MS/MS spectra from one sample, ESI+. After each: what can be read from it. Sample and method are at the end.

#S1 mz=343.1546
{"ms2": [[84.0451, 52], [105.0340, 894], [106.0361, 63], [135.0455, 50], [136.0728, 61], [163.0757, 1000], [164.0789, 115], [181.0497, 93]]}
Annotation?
Likely Di(propylene glycol) dibenzoate, CC(COCC(C)OC(=O)c1ccccc1)OC(=O)c1ccccc1 or a close isomer (C20H22O5, [M+H]+). Class: Benzene and substituted derivatives. (p = 0.83). Retention 57 s.
Peaks: m/z 181.0497 C9H9O4+; m/z 163.0757 C10H11O2+; m/z 105.0340 C7H5O+
Candidates for C20H22O5 [M+H]+, with the chance of each: Di(propylene glycol) dibenzoate, CC(COCC(C)OC(=O)c1ccccc1)OC(=O)c1ccccc1 0.30; 2-(2-benzoyloxypropoxy)propyl benzoate, CC(COC(=O)c1ccccc1)OCC(C)OC(=O)c1ccccc1 0.11; 3-(3-benzoyloxypropoxy)propyl benzoate, O=C(OCCCOCCCOC(=O)c1ccccc1)c1ccccc1 0.10; 2-(1-benzoyloxypropan-2-yloxy)propyl benzoate, CC(COC(=O)c1ccccc1)OC(C)COC(=O)c1ccccc1 0.09; other 0.40

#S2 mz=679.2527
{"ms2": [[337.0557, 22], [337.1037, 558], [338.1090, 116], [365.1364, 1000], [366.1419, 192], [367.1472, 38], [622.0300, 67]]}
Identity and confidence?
Tentative formulas, best first: C38H40NaO10+ (92% of fragment height). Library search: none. Retention 125 s.

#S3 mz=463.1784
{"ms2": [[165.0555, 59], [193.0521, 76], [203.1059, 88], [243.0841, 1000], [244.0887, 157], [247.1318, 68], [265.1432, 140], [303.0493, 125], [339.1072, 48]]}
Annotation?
No confident formula. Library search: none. Retention 119 s.

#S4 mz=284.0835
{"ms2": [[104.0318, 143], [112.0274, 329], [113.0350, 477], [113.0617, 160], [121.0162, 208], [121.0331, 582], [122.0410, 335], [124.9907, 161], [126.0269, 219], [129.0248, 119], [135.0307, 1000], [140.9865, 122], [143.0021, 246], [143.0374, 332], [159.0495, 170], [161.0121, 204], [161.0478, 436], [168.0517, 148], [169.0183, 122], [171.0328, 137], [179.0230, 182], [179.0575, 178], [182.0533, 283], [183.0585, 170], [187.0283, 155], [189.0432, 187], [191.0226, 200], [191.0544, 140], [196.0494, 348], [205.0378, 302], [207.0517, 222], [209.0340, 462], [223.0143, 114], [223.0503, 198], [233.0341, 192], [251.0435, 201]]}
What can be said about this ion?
By mass alone: 113.0350 C4H5N2O2+. No confident formula. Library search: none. Retention 76 s.

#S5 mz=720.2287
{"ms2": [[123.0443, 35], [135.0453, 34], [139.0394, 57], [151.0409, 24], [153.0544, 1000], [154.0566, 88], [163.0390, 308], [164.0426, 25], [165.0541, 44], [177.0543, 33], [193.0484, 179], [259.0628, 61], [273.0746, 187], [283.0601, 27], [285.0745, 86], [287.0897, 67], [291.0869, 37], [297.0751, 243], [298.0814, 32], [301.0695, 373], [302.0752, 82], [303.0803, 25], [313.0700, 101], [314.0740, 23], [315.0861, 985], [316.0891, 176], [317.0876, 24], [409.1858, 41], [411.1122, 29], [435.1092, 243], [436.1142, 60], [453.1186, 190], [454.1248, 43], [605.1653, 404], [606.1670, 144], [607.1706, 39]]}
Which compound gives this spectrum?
Ion formula probably C37H38NO14+. (p = 0.74). Retention 182 s.
Peaks: m/z 605.1653 C32H29O12+; m/z 453.1186 C24H21O9+; m/z 435.1092 C24H19O8+; m/z 409.1858 C21H29O8+; m/z 315.0861 C17H15O6+; m/z 313.0700 C17H13O6+; m/z 297.0751 C17H13O5+; m/z 165.0541 C9H9O3+; m/z 163.0390 C9H7O3+; m/z 153.0544 C8H9O3+; m/z 139.0394 C7H7O3+

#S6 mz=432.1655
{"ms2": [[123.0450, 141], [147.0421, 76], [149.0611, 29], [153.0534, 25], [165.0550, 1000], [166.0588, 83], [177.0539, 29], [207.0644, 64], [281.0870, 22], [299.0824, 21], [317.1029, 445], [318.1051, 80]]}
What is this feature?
Ion formula probably C22H26NO8+. (p = 0.81). Retention 127 s.
Peaks: m/z 317.1029 C17H17O6+; m/z 207.0644 C11H11O4+; m/z 165.0550 C9H9O3+; m/z 123.0450 C7H7O2+

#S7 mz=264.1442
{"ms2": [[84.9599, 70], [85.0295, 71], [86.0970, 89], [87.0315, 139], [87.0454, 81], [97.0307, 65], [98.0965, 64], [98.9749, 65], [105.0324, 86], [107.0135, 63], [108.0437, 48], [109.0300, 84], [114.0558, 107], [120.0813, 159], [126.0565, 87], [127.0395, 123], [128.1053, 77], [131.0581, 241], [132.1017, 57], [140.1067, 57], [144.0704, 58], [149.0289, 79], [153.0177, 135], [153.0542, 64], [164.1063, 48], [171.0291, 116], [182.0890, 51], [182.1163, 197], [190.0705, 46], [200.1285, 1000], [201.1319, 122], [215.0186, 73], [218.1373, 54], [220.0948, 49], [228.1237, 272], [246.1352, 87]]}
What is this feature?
Ion formula probably C11H22NO6+. The call may need more than this one scan. (p = 0.71). Retention 26 s.
Peaks: m/z 228.1237 C11H18NO4+; m/z 200.1285 C10H18NO3+; m/z 190.0705 C7H12NO5+; m/z 164.1063 C10H14NO+; m/z 153.0542 C8H9O3+; m/z 140.1067 C8H14NO+; m/z 132.1017 C6H14NO2+; m/z 127.0395 C6H7O3+; m/z 120.0813 C8H10N+; m/z 114.0558 C5H8NO2+; m/z 108.0437 C6H6NO+; m/z 98.0965 C6H12N+; m/z 86.0970 C5H12N+

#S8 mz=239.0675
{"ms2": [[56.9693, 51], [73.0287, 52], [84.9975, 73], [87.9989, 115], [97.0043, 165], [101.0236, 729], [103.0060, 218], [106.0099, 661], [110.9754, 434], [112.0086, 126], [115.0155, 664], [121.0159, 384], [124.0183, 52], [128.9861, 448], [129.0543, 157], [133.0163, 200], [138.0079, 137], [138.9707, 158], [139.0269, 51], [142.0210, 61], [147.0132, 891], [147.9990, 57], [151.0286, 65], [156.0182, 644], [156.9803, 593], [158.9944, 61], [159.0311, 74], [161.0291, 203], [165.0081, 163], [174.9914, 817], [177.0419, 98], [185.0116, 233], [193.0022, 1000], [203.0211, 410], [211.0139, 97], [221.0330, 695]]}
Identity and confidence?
By mass alone: 101.0236 C4H5O3+, 73.0287 C3H5O2+. No confident formula. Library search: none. Retention 95 s.

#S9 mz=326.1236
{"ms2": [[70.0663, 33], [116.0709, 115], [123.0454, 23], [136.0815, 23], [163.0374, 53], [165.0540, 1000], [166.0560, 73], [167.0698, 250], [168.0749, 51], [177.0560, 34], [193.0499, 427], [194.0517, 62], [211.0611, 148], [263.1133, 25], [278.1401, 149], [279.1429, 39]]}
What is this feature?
Ion formula probably C15H20NO7+. (p = 0.77). Retention 56 s.
Peaks: m/z 211.0611 C10H11O5+; m/z 193.0499 C10H9O4+; m/z 167.0698 C9H11O3+; m/z 165.0540 C9H9O3+; m/z 116.0709 C5H10NO2+

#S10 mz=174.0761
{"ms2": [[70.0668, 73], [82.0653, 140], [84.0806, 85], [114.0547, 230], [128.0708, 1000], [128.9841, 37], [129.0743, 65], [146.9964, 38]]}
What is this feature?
C7H12NO4+; most likely C7H11NO4 as [M+H]+. No structure assigned. (p = 0.86). Retention 99 s.
Peaks: m/z 128.0708 C6H10NO2+; m/z 114.0547 C5H8NO2+; m/z 84.0806 C5H10N+; m/z 82.0653 C5H8N+

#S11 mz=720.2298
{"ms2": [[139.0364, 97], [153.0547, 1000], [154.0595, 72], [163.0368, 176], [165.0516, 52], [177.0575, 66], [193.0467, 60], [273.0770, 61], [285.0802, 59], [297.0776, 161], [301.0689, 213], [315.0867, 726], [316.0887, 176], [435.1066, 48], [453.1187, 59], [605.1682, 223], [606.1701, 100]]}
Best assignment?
Ion formula probably C37H38NO14+. (p = 0.74). Retention 121 s.
Peaks: m/z 453.1187 C24H21O9+; m/z 435.1066 C24H19O8+; m/z 315.0867 C17H15O6+; m/z 297.0776 C20H11NO2+•; m/z 273.0770 C15H13O5+; m/z 153.0547 C8H9O3+

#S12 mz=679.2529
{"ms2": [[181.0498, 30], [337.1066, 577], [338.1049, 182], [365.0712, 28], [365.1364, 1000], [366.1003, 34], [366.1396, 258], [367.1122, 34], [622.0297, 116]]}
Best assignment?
Tentative formulas, best first: C26H44N2NaO17+ (91% of fragment height). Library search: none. Retention 65 s.

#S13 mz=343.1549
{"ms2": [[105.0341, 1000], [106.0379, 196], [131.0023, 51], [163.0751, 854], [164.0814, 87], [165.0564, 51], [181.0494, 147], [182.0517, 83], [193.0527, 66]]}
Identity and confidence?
Likely Di(propylene glycol) dibenzoate, CC(COCC(C)OC(=O)c1ccccc1)OC(=O)c1ccccc1 or a close isomer (C20H22O5, [M+H]+). Class: Benzene and substituted derivatives. (p = 0.82). Retention 166 s.
Peaks: m/z 181.0494 C9H9O4+; m/z 163.0751 C10H11O2+; m/z 105.0341 C7H5O+
Candidates for C20H22O5 [M+H]+, with the chance of each: Di(propylene glycol) dibenzoate, CC(COCC(C)OC(=O)c1ccccc1)OC(=O)c1ccccc1 0.30; 2-(2-benzoyloxypropoxy)propyl benzoate, CC(COC(=O)c1ccccc1)OCC(C)OC(=O)c1ccccc1 0.11; 3-(3-benzoyloxypropoxy)propyl benzoate, O=C(OCCCOCCCOC(=O)c1ccccc1)c1ccccc1 0.10; 2-(1-benzoyloxypropan-2-yloxy)propyl benzoate, CC(COC(=O)c1ccccc1)OC(C)COC(=O)c1ccccc1 0.09; other 0.40

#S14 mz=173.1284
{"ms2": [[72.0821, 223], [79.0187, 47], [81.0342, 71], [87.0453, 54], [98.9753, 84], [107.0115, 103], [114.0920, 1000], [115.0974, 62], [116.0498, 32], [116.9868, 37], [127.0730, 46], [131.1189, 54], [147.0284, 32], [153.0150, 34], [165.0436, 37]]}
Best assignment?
Ion formula probably C8H17N2O2+. The call may need more than this one scan. (p = 0.82). Retention 27 s.
Peaks: m/z 131.1189 C6H15N2O+; m/z 114.0920 C6H12NO+; m/z 81.0342 C5H5O+; m/z 79.0187 C5H3O+
Candidates for C8H16N2O2 [M+H]+, with the chance of each: N-(4-acetamidobutyl)acetamide, CC(=O)NCCCCNC(C)=O 0.19; other 0.81

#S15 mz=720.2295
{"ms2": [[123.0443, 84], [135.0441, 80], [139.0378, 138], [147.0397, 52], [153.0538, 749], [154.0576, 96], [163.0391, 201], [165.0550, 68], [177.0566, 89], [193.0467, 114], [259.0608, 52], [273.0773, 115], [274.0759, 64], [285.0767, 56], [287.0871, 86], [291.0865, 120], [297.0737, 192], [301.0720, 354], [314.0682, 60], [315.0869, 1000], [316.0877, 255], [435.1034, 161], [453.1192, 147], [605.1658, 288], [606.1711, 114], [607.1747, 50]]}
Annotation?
Ion formula probably C37H38NO14+. (p = 0.74). Retention 85 s.
Peaks: m/z 605.1658 C32H29O12+; m/z 453.1192 C24H21O9+; m/z 315.0869 C17H15O6+; m/z 301.0720 C16H13O6+; m/z 291.0865 C15H15O6+; m/z 285.0767 C16H13O5+; m/z 259.0608 C14H11O5+; m/z 165.0550 C9H9O3+; m/z 163.0391 C9H7O3+; m/z 153.0538 C8H9O3+; m/z 135.0441 C8H7O2+; m/z 123.0443 C7H7O2+

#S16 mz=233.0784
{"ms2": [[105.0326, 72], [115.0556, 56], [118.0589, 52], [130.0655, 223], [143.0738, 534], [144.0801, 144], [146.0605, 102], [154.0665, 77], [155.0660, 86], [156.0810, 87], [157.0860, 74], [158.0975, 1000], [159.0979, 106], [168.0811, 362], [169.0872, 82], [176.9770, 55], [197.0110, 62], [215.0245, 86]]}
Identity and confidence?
By mass alone: 157.0860 C8H13O3+, 156.0810 C11H10N+, 130.0655 C9H8N+. Possible markers: 130.0655 (indole methylene). No confident formula. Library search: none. Retention 155 s.

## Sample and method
Source given for the study: food metagenome
Acquired on: maXis
Preparation in this study: Standard global foodomics ethanol extraction; C18 reversed-phase UHPLC; Bruker maXis Impact QTOF, positive polarity LC-MS/MS.
Material: wine 4 coach insignia; cabernet sauvignon
Beverage category: cabernet sauvignon, red
Method: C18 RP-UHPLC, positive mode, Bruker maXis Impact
Extract: ethanol extraction
Project: GFOP beverage
